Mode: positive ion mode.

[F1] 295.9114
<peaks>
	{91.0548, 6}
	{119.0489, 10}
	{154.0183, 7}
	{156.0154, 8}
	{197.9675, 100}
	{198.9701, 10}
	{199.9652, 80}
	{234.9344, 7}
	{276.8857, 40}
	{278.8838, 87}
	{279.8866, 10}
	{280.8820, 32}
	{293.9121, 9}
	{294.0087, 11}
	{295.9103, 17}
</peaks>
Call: Likely inorganic or metal-containing ion. Confidence 0.80. RT = 146 s

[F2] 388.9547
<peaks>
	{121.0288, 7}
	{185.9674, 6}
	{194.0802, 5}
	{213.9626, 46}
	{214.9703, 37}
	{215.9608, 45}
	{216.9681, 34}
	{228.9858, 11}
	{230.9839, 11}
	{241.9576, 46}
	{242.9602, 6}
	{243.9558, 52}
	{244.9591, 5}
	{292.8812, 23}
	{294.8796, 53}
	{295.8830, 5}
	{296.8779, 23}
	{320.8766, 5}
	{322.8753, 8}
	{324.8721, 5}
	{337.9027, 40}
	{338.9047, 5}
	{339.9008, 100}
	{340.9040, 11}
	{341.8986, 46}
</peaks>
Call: Likely inorganic or metal-containing ion. Confidence 0.80. RT = 136 s

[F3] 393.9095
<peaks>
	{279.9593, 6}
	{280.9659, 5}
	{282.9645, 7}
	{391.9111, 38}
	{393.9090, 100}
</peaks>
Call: Likely inorganic or metal-containing ion. Confidence 0.80. RT = 124 s

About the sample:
Source: Aplysina (sponge)
Preparation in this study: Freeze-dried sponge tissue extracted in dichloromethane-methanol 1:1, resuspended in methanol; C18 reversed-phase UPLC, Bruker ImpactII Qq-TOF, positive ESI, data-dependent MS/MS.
Run details: extract: dichloromethane-methanol (1:1); material: frozen sponge tissue; method: C18 reversed phase, positive ESI, Bruker ImpactII Qq-TOF
Study: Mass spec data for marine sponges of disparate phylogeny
Keywords: Marine sponge, Natural products
